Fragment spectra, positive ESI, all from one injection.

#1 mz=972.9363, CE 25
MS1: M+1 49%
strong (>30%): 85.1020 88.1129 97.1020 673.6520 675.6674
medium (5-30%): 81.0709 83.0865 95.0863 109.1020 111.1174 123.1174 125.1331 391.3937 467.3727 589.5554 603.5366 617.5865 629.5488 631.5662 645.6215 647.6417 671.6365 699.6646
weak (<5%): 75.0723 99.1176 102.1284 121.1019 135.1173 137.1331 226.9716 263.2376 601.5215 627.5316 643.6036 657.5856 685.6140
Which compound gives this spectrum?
Ion formula probably C63H122NO5+. Another ion of the same compound would help confirm this. tR 18.1 min.
Peak assignments: 673.6520: C45H85O3+; 671.6365: C45H83O3+; 647.6417: C43H83O3+; 645.6215: C43H81O3+; 137.1331: C10H17+; 135.1173: C10H15+; 125.1331: C9H17+; 123.1174: C9H15+; 121.1019: C9H13+; 111.1174: C8H15+; 109.1020: C8H13+; 102.1284: C6H16N+; 99.1176: C7H15+; 97.1020: C7H13+; 95.0863: C7H11+; 88.1129: C5H14N+; 85.1020: C6H13+; 83.0865: C6H11+; 81.0709: C6H9+

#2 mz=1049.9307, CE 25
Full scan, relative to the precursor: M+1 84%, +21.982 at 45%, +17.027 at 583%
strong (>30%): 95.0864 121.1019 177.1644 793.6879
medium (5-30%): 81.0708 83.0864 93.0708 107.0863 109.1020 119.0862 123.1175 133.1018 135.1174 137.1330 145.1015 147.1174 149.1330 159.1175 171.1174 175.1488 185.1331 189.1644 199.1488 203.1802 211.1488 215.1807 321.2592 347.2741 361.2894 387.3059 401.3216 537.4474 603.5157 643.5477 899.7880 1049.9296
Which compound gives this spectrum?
Ion formula probably C72H121O4+. Another ion of the same compound would help confirm this. tR 18.1 min.
Peak assignments: 1049.9296: C72H121O4+ precursor; 643.5477: C45H71O2+; 321.2592: C24H33+; 215.1807: C16H23+; 203.1802: C15H23+; 199.1488: C15H19+; 189.1644: C14H21+; 185.1331: C14H17+; 177.1644: C13H21+; 175.1488: C13H19+; 171.1174: C13H15+; 159.1175: C12H15+; 149.1330: C11H17+; 147.1174: C11H15+; 145.1015: C11H13+; 137.1330: C10H17+; 135.1174: C10H15+; 133.1018: C10H13+; 123.1175: C9H15+; 121.1019: C9H13+; 119.0862: C9H11+; 109.1020: C8H13+; 107.0863: C8H11+; 95.0864: C7H11+; 93.0708: C7H9+; 83.0864: C6H11+; 81.0708: C6H9+

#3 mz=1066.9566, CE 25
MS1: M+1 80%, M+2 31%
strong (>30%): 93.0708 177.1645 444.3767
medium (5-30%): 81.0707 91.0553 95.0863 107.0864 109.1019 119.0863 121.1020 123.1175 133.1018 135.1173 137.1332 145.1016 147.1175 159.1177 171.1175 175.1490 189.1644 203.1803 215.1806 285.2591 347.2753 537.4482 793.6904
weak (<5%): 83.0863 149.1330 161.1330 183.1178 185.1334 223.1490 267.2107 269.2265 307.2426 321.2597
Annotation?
Ion formula probably C72H124NO4+. Another ion of the same compound would help confirm this. tR 18.1 min.
Peak assignments: 793.6904: C56H89O2+; 444.3767: C33H48+•; 347.2753: C26H35+; 285.2591: C21H33+; 215.1806: C16H23+; 203.1803: C15H23+; 189.1644: C14H21+; 185.1334: C14H17+; 177.1645: C13H21+; 175.1490: C13H19+; 171.1175: C13H15+; 159.1177: C12H15+; 149.1330: C11H17+; 147.1175: C11H15+; 145.1016: C11H13+; 137.1332: C10H17+; 135.1173: C10H15+; 133.1018: C10H13+; 123.1175: C9H15+; 121.1020: C9H13+; 119.0863: C9H11+; 109.1019: C8H13+; 107.0864: C8H11+; 95.0863: C7H11+; 93.0708: C7H9+; 91.0553: C7H7+; 81.0707: C6H9+

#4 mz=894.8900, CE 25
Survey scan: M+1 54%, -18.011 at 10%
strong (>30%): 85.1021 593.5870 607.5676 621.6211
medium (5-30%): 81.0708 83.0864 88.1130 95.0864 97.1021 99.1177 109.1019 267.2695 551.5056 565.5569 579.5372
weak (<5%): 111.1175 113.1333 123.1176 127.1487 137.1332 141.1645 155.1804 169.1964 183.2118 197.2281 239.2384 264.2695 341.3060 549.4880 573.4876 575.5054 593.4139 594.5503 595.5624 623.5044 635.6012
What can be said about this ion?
Composition C57H116NO5+; not identified further. tR 18.1 min.

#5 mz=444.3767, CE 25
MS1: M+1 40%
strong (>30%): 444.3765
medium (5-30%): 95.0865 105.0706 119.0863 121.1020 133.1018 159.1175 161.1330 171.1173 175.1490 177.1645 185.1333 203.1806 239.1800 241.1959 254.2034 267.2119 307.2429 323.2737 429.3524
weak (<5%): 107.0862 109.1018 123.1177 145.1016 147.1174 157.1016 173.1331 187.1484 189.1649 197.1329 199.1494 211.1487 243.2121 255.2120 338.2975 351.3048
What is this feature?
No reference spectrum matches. Formula: undetermined. Low-mass fragments fit 159.1175 C12H15+, 147.1174 C11H15+, 133.1018 C10H13+, 123.1177 C9H15+, 121.1020 C9H13+, 119.0863 C9H11+, 109.1018 C8H13+, 107.0862 C8H11+, 105.0706 C8H9+, 95.0865 C7H11+. tR 18.1 min.

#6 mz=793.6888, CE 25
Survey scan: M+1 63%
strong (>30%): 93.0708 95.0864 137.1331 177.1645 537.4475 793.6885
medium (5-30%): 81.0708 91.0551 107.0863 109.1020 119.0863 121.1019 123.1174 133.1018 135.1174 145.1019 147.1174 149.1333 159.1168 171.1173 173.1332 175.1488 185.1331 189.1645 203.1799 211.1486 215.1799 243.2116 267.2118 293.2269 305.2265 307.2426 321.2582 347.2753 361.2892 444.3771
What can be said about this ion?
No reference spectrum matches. Formula: undetermined. Low-mass fragments fit 173.1332 C13H17+, 149.1333 C11H17+, 147.1174 C11H15+, 145.1019 C11H13+, 137.1331 C10H17+, 135.1174 C10H15+, 133.1018 C10H13+, 123.1174 C9H15+, 121.1019 C9H13+, 119.0863 C9H11+, 109.1020 C8H13+, 107.0863 C8H11+, 95.0864 C7H11+, 93.0708 C7H9+, 91.0551 C7H7+, 81.0708 C6H9+. Often a marker: 91.0551 (benzyl or tropylium); isomers are possible. tR 18.1 min.

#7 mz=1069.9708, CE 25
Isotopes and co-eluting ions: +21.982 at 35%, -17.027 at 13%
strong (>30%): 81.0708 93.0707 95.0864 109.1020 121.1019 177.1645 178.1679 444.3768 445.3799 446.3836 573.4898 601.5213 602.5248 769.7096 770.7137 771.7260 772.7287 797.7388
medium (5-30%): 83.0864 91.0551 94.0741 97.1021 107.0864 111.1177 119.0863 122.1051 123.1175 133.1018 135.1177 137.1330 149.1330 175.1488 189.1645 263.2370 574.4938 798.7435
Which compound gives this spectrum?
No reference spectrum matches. Formula: undetermined. Low-mass fragments fit 149.1330 C11H17+, 137.1330 C10H17+, 135.1177 C10H15+, 133.1018 C10H13+, 123.1175 C9H15+, 121.1019 C9H13+, 119.0863 C9H11+, 111.1177 C8H15+, 109.1020 C8H13+, 107.0864 C8H11+, 97.1021 C7H13+, 95.0864 C7H11+, 93.0707 C7H9+, 91.0551 C7H7+, 83.0864 C6H11+, 81.0708 C6H9+. Often a marker: 91.0551 (benzyl or tropylium); isomers are possible. tR 18.1 min.

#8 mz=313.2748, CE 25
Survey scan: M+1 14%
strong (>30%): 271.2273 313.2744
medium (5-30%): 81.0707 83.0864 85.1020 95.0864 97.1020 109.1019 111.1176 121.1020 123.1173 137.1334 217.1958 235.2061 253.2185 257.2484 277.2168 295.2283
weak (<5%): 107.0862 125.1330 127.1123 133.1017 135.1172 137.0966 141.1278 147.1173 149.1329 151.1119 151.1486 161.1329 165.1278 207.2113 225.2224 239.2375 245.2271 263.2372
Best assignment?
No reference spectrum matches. Formula: undetermined. Low-mass fragments fit 151.1486 C11H19+, 137.1334 C10H17+, 125.1330 C9H17+, 123.1173 C9H15+, 111.1176 C8H15+, 109.1019 C8H13+, 107.0862 C8H11+, 97.1020 C7H13+, 95.0864 C7H11+, 85.1020 C6H13+, 83.0864 C6H11+, 81.0707 C6H9+. tR 18.1 min.

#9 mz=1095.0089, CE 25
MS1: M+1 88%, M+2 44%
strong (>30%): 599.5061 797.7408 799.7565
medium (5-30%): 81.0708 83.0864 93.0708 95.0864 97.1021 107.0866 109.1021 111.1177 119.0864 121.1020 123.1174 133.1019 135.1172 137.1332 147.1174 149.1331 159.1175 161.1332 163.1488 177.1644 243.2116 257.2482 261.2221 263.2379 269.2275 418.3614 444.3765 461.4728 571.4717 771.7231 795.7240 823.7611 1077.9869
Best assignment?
Composition C71H132NO6+; not identified further. tR 18.2 min.

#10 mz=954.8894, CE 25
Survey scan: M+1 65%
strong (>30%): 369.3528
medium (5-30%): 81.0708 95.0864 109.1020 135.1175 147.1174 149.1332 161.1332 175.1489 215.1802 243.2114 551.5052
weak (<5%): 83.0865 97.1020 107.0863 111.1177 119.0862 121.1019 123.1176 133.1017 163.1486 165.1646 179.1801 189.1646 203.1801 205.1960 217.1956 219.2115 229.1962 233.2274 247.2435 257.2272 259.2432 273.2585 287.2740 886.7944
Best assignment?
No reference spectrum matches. Formula: undetermined. Low-mass fragments fit 161.1332 C12H17+, 149.1332 C11H17+, 147.1174 C11H15+, 135.1175 C10H15+, 109.1020 C8H13+, 95.0864 C7H11+, 81.0708 C6H9+. tR 18.2 min.

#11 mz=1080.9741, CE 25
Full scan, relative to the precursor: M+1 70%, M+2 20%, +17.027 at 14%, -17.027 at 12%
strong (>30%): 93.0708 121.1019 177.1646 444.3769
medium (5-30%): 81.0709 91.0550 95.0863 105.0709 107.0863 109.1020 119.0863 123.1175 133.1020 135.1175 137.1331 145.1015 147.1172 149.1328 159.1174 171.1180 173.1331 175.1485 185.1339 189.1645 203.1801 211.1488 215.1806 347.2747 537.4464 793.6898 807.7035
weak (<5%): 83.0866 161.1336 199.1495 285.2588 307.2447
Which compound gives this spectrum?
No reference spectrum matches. Formula: undetermined. Low-mass fragments fit 171.1180 C13H15+, 159.1174 C12H15+, 137.1331 C10H17+, 135.1175 C10H15+, 133.1020 C10H13+, 123.1175 C9H15+, 121.1019 C9H13+, 119.0863 C9H11+, 109.1020 C8H13+, 107.0863 C8H11+, 105.0709 C8H9+, 95.0863 C7H11+, 93.0708 C7H9+, 91.0550 C7H7+, 81.0709 C6H9+. tR 18.2 min.

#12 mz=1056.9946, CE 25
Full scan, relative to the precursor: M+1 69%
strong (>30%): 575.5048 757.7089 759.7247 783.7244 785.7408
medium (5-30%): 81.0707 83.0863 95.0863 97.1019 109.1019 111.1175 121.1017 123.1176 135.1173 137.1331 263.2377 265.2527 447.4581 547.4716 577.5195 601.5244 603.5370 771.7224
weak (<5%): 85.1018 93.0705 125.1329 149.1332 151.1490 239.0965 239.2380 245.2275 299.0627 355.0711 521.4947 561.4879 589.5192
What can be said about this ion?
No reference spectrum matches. Formula: undetermined. Low-mass fragments fit 137.1331 C10H17+, 135.1173 C10H15+, 123.1176 C9H15+, 121.1017 C9H13+, 111.1175 C8H15+, 109.1019 C8H13+, 97.1019 C7H13+, 95.0863 C7H11+, 83.0863 C6H11+, 81.0707 C6H9+. tR 18.2 min.

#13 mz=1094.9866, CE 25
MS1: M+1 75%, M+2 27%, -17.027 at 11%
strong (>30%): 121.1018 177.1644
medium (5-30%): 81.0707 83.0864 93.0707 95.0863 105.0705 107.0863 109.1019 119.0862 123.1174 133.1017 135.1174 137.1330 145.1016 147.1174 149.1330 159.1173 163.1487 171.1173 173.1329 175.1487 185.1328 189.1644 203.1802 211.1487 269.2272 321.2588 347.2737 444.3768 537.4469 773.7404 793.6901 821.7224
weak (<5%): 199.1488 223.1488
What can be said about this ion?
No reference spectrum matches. Formula: undetermined. Low-mass fragments fit 163.1487 C12H19+, 149.1330 C11H17+, 147.1174 C11H15+, 137.1330 C10H17+, 135.1174 C10H15+, 133.1017 C10H13+, 123.1174 C9H15+, 121.1018 C9H13+, 119.0862 C9H11+, 109.1019 C8H13+, 107.0863 C8H11+, 105.0705 C8H9+, 95.0863 C7H11+, 93.0707 C7H9+, 83.0864 C6H11+, 81.0707 C6H9+. tR 18.2 min.

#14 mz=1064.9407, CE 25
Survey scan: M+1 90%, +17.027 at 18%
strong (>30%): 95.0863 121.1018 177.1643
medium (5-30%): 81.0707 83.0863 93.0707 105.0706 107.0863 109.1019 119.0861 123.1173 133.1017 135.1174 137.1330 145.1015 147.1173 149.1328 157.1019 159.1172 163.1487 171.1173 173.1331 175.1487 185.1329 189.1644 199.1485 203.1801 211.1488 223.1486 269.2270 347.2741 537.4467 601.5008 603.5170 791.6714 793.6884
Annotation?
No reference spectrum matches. Formula: undetermined. Low-mass fragments fit 157.1019 C12H13+, 147.1173 C11H15+, 137.1330 C10H17+, 135.1174 C10H15+, 133.1017 C10H13+, 123.1173 C9H15+, 121.1018 C9H13+, 119.0861 C9H11+, 109.1019 C8H13+, 107.0863 C8H11+, 105.0706 C8H9+, 95.0863 C7H11+, 93.0707 C7H9+, 83.0863 C6H11+, 81.0707 C6H9+. tR 18.2 min.

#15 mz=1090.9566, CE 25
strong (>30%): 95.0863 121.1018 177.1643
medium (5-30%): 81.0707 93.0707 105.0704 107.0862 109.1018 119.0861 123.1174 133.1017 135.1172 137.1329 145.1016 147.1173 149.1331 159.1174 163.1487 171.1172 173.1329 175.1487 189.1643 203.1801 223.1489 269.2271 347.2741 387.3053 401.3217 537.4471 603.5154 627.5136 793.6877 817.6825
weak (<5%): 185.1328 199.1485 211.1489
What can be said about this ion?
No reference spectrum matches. Formula: undetermined. Low-mass fragments fit 163.1487 C12H19+, 159.1174 C12H15+, 149.1331 C11H17+, 147.1173 C11H15+, 145.1016 C11H13+, 137.1329 C10H17+, 135.1172 C10H15+, 133.1017 C10H13+, 123.1174 C9H15+, 121.1018 C9H13+, 119.0861 C9H11+, 109.1018 C8H13+, 107.0862 C8H11+, 105.0704 C8H9+, 95.0863 C7H11+, 93.0707 C7H9+, 81.0707 C6H9+. tR 18.2 min.

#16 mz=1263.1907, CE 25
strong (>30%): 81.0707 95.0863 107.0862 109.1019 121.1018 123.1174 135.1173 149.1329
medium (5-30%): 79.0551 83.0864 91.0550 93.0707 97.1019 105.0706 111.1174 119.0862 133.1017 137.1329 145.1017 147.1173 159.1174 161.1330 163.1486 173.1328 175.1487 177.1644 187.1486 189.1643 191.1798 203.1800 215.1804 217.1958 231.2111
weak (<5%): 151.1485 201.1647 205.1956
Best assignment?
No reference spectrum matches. Formula: undetermined. Low-mass fragments fit 159.1174 C12H15+, 147.1173 C11H15+, 145.1017 C11H13+, 137.1329 C10H17+, 135.1173 C10H15+, 133.1017 C10H13+, 123.1174 C9H15+, 121.1018 C9H13+, 119.0862 C9H11+, 111.1174 C8H15+, 109.1019 C8H13+, 107.0862 C8H11+, 105.0706 C8H9+, 97.1019 C7H13+, 95.0863 C7H11+, 93.0707 C7H9+, 91.0550 C7H7+, 83.0864 C6H11+, 81.0707 C6H9+, 79.0551 C6H7+. tR 18.2 min.

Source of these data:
Acquired on: Thermo Q Exactive Plus Orbitrap
This injection: run type: pooled QC; method: positive mode, reversed phase C18; material: Liver; chromatography: Reversed phase; ACQUITY UPLC CSH C18 (100 x 2.1mm,1.7um)
Data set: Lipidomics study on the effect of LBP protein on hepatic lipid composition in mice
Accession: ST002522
